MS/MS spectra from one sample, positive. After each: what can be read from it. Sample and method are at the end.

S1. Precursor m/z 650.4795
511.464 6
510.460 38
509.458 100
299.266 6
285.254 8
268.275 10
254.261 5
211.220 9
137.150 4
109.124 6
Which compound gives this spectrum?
The ion is C34H69NO8P+. A better scan would help confirm this. Eluted at 633 s.
Assigned peaks: 509.458 = C32H61O4+ loss of C2H8NO4P

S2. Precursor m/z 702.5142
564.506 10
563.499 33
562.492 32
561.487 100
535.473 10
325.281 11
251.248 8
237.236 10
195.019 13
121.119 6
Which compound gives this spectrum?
Ion formula probably C38H73NO8P+. Eluted at 546 s.
Assigned peaks: 561.487 = C36H65O4+ loss of C2H8NO4P

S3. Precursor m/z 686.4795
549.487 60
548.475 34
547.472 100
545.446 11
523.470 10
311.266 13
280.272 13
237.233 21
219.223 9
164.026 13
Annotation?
Probably PE 30:0, C35H70NO8P, as [M+Na]+. This ion alone may not settle the call. Eluted at 600 s.
Assigned peaks: 547.472 = C33H64NaO4+ loss of C2H6NO4P; 549.487 = C33H66NaO4+ loss of C2H4NO4P

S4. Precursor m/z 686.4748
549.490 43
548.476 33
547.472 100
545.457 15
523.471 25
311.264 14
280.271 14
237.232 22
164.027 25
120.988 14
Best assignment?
Probably PE 30:0, C35H70NO8P, as [M+Na]+. This ion alone may not settle the call. Eluted at 565 s.
Assigned peaks: 545.457 = C33H62NaO4+ loss of C2H8NO4P; 547.472 = C33H64NaO4+ loss of C2H6NO4P; 549.490 = C33H66NaO4+ loss of C2H4NO4P

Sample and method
Listed for the study as a whole: Xanthomonas retroflexus, Paenibacillus amylolyticus
Acquired on: microTOF LC
Study design: Two co-isolated soil bacteria, Xanthomonas retroflexus and Paenibacillus amylolyticus, were spotted on agar alone or side by side. Agar plugs across the colonies and the interaction zone were extracted and analysed by LC-MS/MS metabolomics at 24 and 48 hours to see how the interaction changes the local chemistry.
Sample metadata: medium: 50% tryptic soy agar; time: 48 h; extract: pooled methanol, butanol and ethyl acetate
Study: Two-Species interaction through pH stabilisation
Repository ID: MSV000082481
